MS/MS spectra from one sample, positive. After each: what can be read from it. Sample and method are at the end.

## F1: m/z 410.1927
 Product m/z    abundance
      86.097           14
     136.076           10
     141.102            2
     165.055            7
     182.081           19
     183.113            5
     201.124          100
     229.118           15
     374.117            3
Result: [M+H]+ of C19H27N3O7; a weak lead is Asp-Ile-Tyr, CCC(C)C(NC(=O)C(N)CC(=O)O)C(=O)NC(Cc1ccc(O)cc1)C(=O)O or something close to it. Estimated probability 0.52. RT = 3.8 min.
Peak assignments: 229.118 C10H17N2O4+; 201.124 C9H17N2O3+; 183.113 C9H15N2O2+; 182.081 C9H12NO3+; 165.055 C9H9O3+; 136.076 C8H10NO+; 86.097 C5H12N+
Ranked candidates for C19H27N3O7 [M+H]+: 32% Asp-Ile-Tyr, CCC(C)C(NC(=O)C(N)CC(=O)O)C(=O)NC(Cc1ccc(O)cc1)C(=O)O; 8% Asp-Leu-Tyr, CC(C)CC(NC(=O)C(N)CC(=O)O)C(=O)NC(Cc1ccc(O)cc1)C(=O)O; 60% none of these

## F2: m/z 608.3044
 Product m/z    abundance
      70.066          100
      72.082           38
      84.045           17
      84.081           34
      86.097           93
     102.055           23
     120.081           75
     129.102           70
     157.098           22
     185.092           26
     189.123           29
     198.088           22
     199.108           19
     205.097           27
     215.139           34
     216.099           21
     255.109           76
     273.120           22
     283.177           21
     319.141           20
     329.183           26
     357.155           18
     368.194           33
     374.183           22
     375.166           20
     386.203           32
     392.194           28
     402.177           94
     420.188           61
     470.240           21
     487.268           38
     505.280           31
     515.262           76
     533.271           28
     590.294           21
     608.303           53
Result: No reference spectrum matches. Tentative formulas, best first: C27H42N7O9+ (100% of fragment height). Losses from the precursor: H2O to 590.294. Low-mass fragments fit 157.098 C7H13N2O2+, 129.102 C6H13N2O+, 120.081 C8H10N+, 102.055 C4H8NO2+, 86.097 C5H12N+, 84.081 C5H10N+, 84.045 C4H6NO+, 72.082 C4H10N+, 70.066 C4H8N+. RT = 3.8 min

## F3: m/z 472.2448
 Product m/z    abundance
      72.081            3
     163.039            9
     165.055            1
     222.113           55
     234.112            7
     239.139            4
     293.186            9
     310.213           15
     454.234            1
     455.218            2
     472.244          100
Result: [M+H]+ of C25H33N3O6; a weak lead is O=C(C=Cc1ccc(O)c(O)c1)NCCCCNCCCNC(=O)CCc1ccc(O)c(O)c1 or something close to it. Estimated probability 0.52. RT = 3.8 min.
Peak assignments: 472.244 C25H34N3O6+ precursor; 310.213 C16H28N3O3+; 293.186 C16H25N2O3+; 239.139 C12H19N2O3+; 234.112 C13H16NO3+; 222.113 C12H16NO3+; 163.039 C9H7O3+; 72.081 C4H10N+
Ranked candidates for C25H33N3O6 [M+H]+: 34% O=C(C=Cc1ccc(O)c(O)c1)NCCCCNCCCNC(=O)CCc1ccc(O)c(O)c1; 66% none of these

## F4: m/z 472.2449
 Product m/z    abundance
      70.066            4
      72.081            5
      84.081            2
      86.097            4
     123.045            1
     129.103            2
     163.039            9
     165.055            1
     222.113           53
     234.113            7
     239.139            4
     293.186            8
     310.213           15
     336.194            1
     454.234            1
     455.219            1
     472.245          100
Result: [M+H]+ of C25H33N3O6; a weak lead is O=C(C=Cc1ccc(O)c(O)c1)NCCCCNCCCNC(=O)CCc1ccc(O)c(O)c1 or something close to it. Likely class: Phenols. Estimated probability 0.52. RT = 3.8 min.
Peak assignments: 472.245 C25H34N3O6+ precursor; 310.213 C16H28N3O3+; 293.186 C16H25N2O3+; 239.139 C12H19N2O3+; 234.113 C13H16NO3+; 222.113 C12H16NO3+; 163.039 C9H7O3+; 86.097 C5H12N+; 72.081 C4H10N+; 70.066 C4H8N+
Ranked candidates for C25H33N3O6 [M+H]+: 36% O=C(C=Cc1ccc(O)c(O)c1)NCCCCNCCCNC(=O)CCc1ccc(O)c(O)c1; 3% NCCCCN(CCCNC(=O)CCc1ccc(O)c(O)c1)C(=O)C=Cc1ccc(O)c(O)c1 (in silico); 61% none of these

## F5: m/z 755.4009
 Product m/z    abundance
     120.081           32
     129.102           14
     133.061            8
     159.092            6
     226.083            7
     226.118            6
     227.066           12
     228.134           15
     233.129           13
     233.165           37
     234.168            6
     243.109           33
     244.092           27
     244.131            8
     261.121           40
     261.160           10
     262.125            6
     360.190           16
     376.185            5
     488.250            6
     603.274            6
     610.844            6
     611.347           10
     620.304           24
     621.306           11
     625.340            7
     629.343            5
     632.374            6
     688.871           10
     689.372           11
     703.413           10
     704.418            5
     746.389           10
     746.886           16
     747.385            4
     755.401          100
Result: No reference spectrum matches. Formula: undetermined. Low-mass fragments fit 159.092 C10H11N2+, 129.102 C6H13N2O+, 120.081 C8H10N+. RT = 3.9 min

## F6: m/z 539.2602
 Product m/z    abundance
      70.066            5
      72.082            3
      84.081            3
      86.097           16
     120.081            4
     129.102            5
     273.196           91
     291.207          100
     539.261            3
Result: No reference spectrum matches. Tentative formulas, best first: C26H39N2O10+ (95% of fragment height). Under C26H39N2O10+: fragments: 291.207 C17H27N2O2+, 273.196 C17H25N2O+, 129.102 C6H13N2O+, 120.081 C8H10N+, 86.097 C5H12N+, 70.066 C4H8N+. RT = 4.0 min

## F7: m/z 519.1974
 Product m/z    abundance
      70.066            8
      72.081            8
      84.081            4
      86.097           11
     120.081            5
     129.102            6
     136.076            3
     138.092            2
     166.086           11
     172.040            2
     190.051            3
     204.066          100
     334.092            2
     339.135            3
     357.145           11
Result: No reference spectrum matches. Tentative formulas, best first: C25H31N2O10+ (98% of fragment height). Losses from the precursor: C6H10O5 to 357.145. Low-mass fragments fit 129.102 C6H13N2O+, 86.097 C5H12N+, 72.081 C4H10N+, 70.066 C4H8N+. RT = 4.0 min

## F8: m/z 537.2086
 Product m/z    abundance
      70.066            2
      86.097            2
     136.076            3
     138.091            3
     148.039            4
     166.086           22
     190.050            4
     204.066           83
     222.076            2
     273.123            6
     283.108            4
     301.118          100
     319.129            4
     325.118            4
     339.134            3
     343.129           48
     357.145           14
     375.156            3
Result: Likely formula C25H32N2O11 ([M+H]+, ion C25H33N2O11+). Estimated probability 0.70. RT = 4.2 min.
Peak assignments: 357.145 C19H21N2O5+; 343.129 C18H19N2O5+; 325.118 C18H17N2O4+; 319.129 C16H19N2O5+; 301.118 C16H17N2O4+; 283.108 C16H15N2O3+; 273.123 C15H17N2O3+; 204.066 C11H10NO3+; 190.050 C10H8NO3+; 166.086 C9H12NO2+

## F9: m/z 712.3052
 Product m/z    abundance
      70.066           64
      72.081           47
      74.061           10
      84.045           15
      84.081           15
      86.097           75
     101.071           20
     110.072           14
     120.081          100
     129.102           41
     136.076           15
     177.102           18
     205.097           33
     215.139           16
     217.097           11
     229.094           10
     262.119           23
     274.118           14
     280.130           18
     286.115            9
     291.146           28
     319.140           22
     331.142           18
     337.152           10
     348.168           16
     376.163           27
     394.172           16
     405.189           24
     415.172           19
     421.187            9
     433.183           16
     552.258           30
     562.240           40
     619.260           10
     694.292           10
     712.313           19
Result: Likely formula C32H41N9O10 ([M+H]+, ion C32H42N9O10+). This scan alone may not settle the call. Estimated probability 0.90. RT = 4.2 min.
Peak assignments: 712.313 C32H42N9O10+ precursor; 291.146 C14H19N4O3+; 274.118 C14H16N3O3+; 262.119 C13H16N3O3+; 217.097 C12H13N2O2+; 215.139 C10H19N2O3+; 205.097 C11H13N2O2+; 177.102 C10H13N2O+; 136.076 C8H10NO+; 129.102 C6H13N2O+; 120.081 C8H10N+; 110.072 C5H8N3+; 101.071 C4H9N2O+; 86.097 C5H12N+; 84.081 C5H10N+; 84.045 C4H6NO+; 74.061 C3H8NO+; 72.081 C4H10N+; 70.066 C4H8N+

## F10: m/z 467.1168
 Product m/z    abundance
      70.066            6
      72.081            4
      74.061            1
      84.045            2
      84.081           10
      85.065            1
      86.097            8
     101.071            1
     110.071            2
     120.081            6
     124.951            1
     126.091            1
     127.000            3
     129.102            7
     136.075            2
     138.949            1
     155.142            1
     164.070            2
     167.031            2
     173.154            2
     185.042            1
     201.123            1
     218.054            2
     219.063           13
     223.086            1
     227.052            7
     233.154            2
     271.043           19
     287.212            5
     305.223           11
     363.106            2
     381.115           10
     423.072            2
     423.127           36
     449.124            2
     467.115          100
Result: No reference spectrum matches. Formula: undetermined. Losses from the precursor: CO2 to 423.127. Low-mass fragments fit 129.102 C6H13N2O+, 120.081 C8H10N+, 110.071 C5H8N3+, 86.097 C5H12N+, 84.081 C5H10N+, 72.081 C4H10N+, 70.066 C4H8N+. RT = 4.2 min

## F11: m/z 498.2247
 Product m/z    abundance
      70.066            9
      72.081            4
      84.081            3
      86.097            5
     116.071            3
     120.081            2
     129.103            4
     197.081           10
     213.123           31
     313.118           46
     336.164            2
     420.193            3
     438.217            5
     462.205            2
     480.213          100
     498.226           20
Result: Tentative composition C26H32N3O7+. Estimated probability 0.51. RT = 4.3 min.
Peak assignments: 498.226 C26H32N3O7+ precursor; 480.213 C26H30N3O6+ (loss of H2O); 313.118 C17H17N2O4+; 213.123 C10H17N2O3+; 197.081 C10H13O4+; 129.103 C6H13N2O+; 86.097 C5H12N+; 70.066 C4H8N+

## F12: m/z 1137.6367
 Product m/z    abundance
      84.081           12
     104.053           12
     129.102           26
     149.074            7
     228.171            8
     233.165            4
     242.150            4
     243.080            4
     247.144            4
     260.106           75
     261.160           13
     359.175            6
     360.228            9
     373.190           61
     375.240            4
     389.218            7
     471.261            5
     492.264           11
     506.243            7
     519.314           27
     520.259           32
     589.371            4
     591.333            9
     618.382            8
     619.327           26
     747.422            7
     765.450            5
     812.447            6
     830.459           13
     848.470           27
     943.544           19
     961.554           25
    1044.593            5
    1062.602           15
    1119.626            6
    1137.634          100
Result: [M+H]+ of C52H88N12O14S; a weak lead is CCC(C)C(NC(=O)C(CCC(N)=O)NC(=O)C(N)CCSC)C(=O)NC(Cc1ccccc1)C(=O)NC(C(=O)NC(CCCCN)C(=O)NC(C(=O)NC(CC(C)C)C(=O)NC(C(=O)NCC(=O)O)C(C)O)C(C)O)C(C)C or something close to it. Estimated probability 0.51. RT = 4.3 min.
Peak assignments: 1137.634 C52H89N12O14S+ precursor; 1119.626 C52H87N12O13S+ (loss of H2O); 1062.602 C50H84N11O12S+ (loss of C2H5NO2); 1044.593 C50H82N11O11S+ (loss of C2H7NO3); 247.144 C14H19N2O2+; 233.165 C14H21N2O+; 228.171 C11H22N3O2+; 149.074 C5H13N2OS+; 129.102 C6H13N2O+; 104.053 C4H10NS+; 84.081 C5H10N+

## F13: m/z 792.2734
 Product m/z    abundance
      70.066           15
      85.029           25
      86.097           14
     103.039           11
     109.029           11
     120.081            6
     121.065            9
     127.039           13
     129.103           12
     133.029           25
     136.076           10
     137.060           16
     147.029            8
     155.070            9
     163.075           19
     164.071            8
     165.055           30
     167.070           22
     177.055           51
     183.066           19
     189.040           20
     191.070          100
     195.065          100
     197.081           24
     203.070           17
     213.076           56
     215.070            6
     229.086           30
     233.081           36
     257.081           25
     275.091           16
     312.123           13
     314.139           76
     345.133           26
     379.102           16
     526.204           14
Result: Tentative composition C37H46NO18+. Estimated probability 0.81. RT = 4.3 min.
Peak assignments: 526.204 C25H34O12+•; 379.102 C18H19O9+; 345.133 C19H21O6+; 314.139 C18H20NO4+; 312.123 C18H18NO4+; 275.091 C15H15O5+; 257.081 C15H13O4+; 233.081 C13H13O4+; 229.086 C14H13O3+; 215.070 C13H11O3+; 213.076 C10H13O5+; 203.070 C12H11O3+; 197.081 C10H13O4+; 195.065 C10H11O4+; 191.070 C11H11O3+; 189.040 C7H9O6+; 183.066 C9H11O4+; 177.055 C10H9O3+; 167.070 C9H11O3+; 165.055 C9H9O3+; 164.071 C9H10NO2+; 163.075 C10H11O2+; 155.070 C8H11O3+; 147.029 C5H7O5+; 137.060 C8H9O2+; 136.076 C8H10NO+; 133.029 C8H5O2+; 127.039 C6H7O3+; 121.065 C8H9O+; 120.081 C8H10N+; 109.029 C6H5O2+; 103.039 C4H7O3+; 86.097 C5H12N+; 85.029 C4H5O2+; 70.066 C4H8N+

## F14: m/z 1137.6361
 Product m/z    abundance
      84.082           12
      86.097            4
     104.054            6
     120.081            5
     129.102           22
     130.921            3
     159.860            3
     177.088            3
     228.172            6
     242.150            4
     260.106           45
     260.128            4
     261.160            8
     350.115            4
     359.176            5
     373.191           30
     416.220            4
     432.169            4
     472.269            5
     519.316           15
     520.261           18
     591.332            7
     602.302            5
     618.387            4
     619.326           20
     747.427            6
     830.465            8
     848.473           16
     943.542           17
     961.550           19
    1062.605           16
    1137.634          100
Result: [M+H]+ of C52H88N12O14S; a weak lead is CCC(C)C(NC(=O)C(CCC(N)=O)NC(=O)C(N)CCSC)C(=O)NC(Cc1ccccc1)C(=O)NC(C(=O)NC(CCCCN)C(=O)NC(C(=O)NC(CC(C)C)C(=O)NC(C(=O)NCC(=O)O)C(C)O)C(C)O)C(C)C or something close to it. Estimated probability 0.50. RT = 4.3 min.
Peak assignments: 1137.634 C52H89N12O14S+ precursor; 1062.605 C50H84N11O12S+ (loss of C2H5NO2); 242.150 C11H20N3O3+; 129.102 C6H13N2O+; 120.081 C8H10N+; 104.054 C4H10NS+; 86.097 C5H12N+; 84.082 C5H10N+

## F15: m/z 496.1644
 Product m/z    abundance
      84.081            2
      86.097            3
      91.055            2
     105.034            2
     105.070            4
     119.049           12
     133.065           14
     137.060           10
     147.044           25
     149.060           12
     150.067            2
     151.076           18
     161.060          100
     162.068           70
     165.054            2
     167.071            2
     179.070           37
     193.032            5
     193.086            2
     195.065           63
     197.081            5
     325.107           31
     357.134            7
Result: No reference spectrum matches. Tentative formulas, best first: C23H30NO9S+ (100% of fragment height). RT = 4.3 min

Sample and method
Organism listed for the study: Viridiplantae
Instrument: Orbitrap Fusion
Setting: botanical garden, adult live plants
Study: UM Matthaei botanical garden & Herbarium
Keywords: Plant peptides
